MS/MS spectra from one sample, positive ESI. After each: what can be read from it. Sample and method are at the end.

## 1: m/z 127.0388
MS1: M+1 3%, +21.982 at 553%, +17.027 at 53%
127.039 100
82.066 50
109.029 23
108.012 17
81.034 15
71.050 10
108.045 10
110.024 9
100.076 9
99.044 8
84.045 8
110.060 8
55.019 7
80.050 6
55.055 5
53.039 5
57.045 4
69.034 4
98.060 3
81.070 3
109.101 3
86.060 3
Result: The ion is C6H7O3+. Eluted at 1.6 min. Collision energy 30.

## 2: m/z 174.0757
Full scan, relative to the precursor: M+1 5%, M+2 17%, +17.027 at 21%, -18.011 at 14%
128.071 100 C6H10NO2+ (CH2O2 lost)
174.076 87 C7H12NO4+ (precursor)
98.984 40
61.040 8
82.066 4 C5H8N+ (C2H4O4 lost)
70.066 4 C4H8N+
60.056 4
116.071 4
129.074 3
115.039 3
128.107 3
85.029 3
57.034 2
97.029 2
116.995 2
84.045 2
151.938 2
Result: Likely formula C7H11NO4 ([M+H]+, ion C7H12NO4+). (p = 0.87). Eluted at 1.6 min. Collision energy 30.

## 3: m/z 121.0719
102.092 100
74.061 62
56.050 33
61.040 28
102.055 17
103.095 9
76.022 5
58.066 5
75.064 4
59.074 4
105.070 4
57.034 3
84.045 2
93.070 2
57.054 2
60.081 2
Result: Best ion formula, uncertain: C2H9N4O2+. The call may need more than this one scan. Eluted at 1.6 min. Collision energy 30.

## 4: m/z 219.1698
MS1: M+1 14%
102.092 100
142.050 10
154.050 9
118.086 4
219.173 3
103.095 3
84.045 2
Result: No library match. Tentative formulas, best first: C10H23N2O3+, score 0.67. Low-mass fragments fit 102.092 C5H12NO+. Eluted at 1.6 min. Collision energy 30.

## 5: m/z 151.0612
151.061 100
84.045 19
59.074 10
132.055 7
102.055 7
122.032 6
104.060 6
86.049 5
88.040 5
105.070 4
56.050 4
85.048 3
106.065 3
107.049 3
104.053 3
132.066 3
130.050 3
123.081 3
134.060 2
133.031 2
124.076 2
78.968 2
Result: Best ion formula, uncertain: C6H7N4O+. The call may need more than this one scan. Eluted at 1.5 min. Collision energy 30.

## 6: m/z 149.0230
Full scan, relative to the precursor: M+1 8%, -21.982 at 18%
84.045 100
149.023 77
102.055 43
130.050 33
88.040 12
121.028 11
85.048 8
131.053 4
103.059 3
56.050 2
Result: Best ion formula, uncertain: C8H5O3+. Some main peaks are unassigned, so the spectrum may be mixed. Eluted at 1.6 min. Collision energy 30.

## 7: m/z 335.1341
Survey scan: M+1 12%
289.129 100 C14H17N4O3+ (CH2O2 lost)
335.134 80 C15H19N4O5+ (precursor)
261.110 10
290.113 10 C14H16N3O4+ (CH3NO lost)
245.139 8 C13H17N4O+ (C2H2O4 lost)
274.118 7 C14H16N3O3+ (CH3NO2 lost)
244.108 6 C13H14N3O2+ (C2H5NO3 lost)
215.105 6
291.144 5
290.136 4
262.117 4
228.112 4
246.121 3
217.120 3
213.102 3
98.984 3
200.095 3
230.128 2
229.096 2
Result: Best ion formula, uncertain: C15H19N4O5+. This scan alone may not settle the call. (p = 0.69). Eluted at 1.6 min. Collision energy 30.

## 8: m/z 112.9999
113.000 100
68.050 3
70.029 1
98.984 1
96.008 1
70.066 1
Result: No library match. Formula: undetermined. Eluted at 1.5 min. Collision energy 30.

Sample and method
Source: Mus musculus
Instrument: Thermo Q Exactive Orbitrap
Method: positive mode
Treatment: sham surgery
Strain: C57BL/6
Time: day 21 after surgery
Material: kidney
This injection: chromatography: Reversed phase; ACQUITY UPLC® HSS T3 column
Dataset: The metabolomic resetting effect of FG4592 in AKI to CKD transition-day 21
Accession: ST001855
